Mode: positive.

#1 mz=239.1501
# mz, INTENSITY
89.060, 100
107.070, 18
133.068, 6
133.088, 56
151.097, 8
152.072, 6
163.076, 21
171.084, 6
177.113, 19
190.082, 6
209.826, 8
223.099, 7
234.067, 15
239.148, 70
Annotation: By mass alone: 107.070 C4H11O3+, 89.060 C4H9O2+. Often a marker: 89.060 (polyethylene glycol unit); isomers are possible. Eluted at 1.1 min.

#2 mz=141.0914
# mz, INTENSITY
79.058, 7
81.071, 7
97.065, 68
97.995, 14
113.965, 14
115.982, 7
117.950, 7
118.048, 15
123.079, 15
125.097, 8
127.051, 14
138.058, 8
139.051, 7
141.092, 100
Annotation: Composition C8H13O2+; not identified further. Eluted at 1.2 min.

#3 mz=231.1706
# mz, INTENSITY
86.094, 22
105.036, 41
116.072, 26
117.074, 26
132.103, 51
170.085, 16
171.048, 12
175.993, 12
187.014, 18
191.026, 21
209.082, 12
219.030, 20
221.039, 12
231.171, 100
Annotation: Ion formula probably C11H23N2O3+. Eluted at 1.2 min.

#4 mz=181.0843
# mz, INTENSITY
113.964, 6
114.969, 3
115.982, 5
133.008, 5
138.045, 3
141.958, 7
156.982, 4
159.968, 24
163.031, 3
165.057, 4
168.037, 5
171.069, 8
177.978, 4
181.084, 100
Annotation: Likely inorganic or metal-containing ion. This scan alone may not settle the call. (p = 0.78). Eluted at 1.2 min.

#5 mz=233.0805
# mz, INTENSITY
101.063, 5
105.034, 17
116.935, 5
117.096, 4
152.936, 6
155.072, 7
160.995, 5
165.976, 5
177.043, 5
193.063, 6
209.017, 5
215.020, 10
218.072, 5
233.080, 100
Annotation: No confident match or formula. Eluted at 1.3 min.

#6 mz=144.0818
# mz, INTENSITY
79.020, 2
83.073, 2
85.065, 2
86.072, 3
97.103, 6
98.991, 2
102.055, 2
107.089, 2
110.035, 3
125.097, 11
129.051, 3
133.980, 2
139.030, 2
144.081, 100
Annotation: No annotation. Eluted at 1.3 min.

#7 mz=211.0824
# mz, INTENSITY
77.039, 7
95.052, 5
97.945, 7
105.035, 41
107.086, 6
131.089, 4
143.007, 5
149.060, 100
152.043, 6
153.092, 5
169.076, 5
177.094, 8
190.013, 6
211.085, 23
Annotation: No annotation. Eluted at 1.3 min.

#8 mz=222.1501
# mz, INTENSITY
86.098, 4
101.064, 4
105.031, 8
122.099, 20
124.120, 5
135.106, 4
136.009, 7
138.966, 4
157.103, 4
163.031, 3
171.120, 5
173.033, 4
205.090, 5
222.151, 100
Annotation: Ion formula probably C13H20NO2+. Eluted at 1.4 min.

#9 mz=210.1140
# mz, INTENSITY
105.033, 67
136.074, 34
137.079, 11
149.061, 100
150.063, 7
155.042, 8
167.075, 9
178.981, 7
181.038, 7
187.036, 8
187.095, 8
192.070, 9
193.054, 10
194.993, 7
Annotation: Ion formula probably C11H16NO3+. (p = 0.61). Eluted at 1.5 min.
Peaks: m/z 105.033 C7H5O+; m/z 149.061 C9H9O2+ loss of C2H7NO

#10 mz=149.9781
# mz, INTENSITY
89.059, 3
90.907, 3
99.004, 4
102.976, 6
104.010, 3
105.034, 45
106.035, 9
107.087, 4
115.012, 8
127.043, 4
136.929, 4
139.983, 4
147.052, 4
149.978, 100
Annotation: Unknown. Eluted at 1.5 min.

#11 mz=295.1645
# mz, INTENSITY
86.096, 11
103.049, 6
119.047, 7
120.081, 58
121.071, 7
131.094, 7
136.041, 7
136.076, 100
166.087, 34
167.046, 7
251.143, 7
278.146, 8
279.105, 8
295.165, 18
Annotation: Tentatively H-Tyr-Leu-OH, CC(C)CC(NC(=O)C(N)Cc1ccc(O)cc1)C(=O)O or a related isomer (C15H22N2O4, [M+H]+). Class: Carboxylic acids and derivatives. (p = 0.58). Eluted at 1.5 min.
Peaks: m/z 86.096 C5H12N+; m/z 119.047 C3H7N2O3+; m/z 120.081 C8H10N+; m/z 136.041 C7H6NO2+; m/z 136.076 C8H10NO+; m/z 166.087 C9H12NO2+; m/z 167.046 C7H7N2O3+; m/z 295.165 C15H23N2O4+ (precursor)
Structure candidates for C15H22N2O4 [M+H]+, most likely first: 0.08 H-Tyr-Leu-OH, CC(C)CC(NC(=O)C(N)Cc1ccc(O)cc1)C(=O)O; 0.04 H-Leu-Tyr-OH, CC(C)CC(N)C(=O)NC(Cc1ccc(O)cc1)C(=O)O; 0.88 none of these

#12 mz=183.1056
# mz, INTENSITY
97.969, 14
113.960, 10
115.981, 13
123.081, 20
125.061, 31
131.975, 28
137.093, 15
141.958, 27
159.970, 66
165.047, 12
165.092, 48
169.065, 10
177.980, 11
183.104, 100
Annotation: Likely inorganic or metal-containing ion. This scan alone may not settle the call. (p = 0.76). Eluted at 1.5 min.

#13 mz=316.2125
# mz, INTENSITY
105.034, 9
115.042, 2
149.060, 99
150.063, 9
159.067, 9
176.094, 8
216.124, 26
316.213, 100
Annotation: Tentatively COC(=O)CCC(=O)OCCN1C(C)(C)CC(O)CC1(C)C or a related isomer (C16H29NO5, [M+H]+). This scan alone may not settle the call. (p = 0.52). Eluted at 1.5 min.
Peaks: m/z 105.034 C7H5O+; m/z 149.060 C9H9O2+; m/z 216.124 C10H18NO4+; m/z 316.213 C16H30NO5+ (precursor)
Structure candidates for C16H29NO5 [M+H]+, most likely first: 0.33 COC(=O)CCC(=O)OCCN1C(C)(C)CC(O)CC1(C)C; 0.06 C=C(CC(=O)OC)OOCCN1C(C)(C)CC(O)CC1(C)C; 0.04 COC(=O)CCC(=O)OCCN1C(C)(C)CCC(O)C1(C)C; 0.57 none of these

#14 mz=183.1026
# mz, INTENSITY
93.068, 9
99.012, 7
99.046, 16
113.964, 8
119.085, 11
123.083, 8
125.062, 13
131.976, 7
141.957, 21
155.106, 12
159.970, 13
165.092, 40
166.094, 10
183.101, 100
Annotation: Ion C10H15O3+, likely [M+H]+ of C10H14O3; structure open. Eluted at 1.5 min.

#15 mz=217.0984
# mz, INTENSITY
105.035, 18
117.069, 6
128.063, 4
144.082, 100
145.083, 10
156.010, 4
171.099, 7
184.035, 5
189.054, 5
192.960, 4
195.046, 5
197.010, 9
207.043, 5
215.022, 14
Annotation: Ion formula probably C12H13N2O2+. (p = 0.69). Eluted at 1.6 min.
Peaks: m/z 105.035 C7H5O+; m/z 144.082 C10H10N+ loss of C2H3NO2

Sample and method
Acquired on: maXis
Study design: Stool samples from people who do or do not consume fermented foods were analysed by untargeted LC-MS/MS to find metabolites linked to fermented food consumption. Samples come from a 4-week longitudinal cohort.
This injection: run type: blank
Project: Danone fermentation study
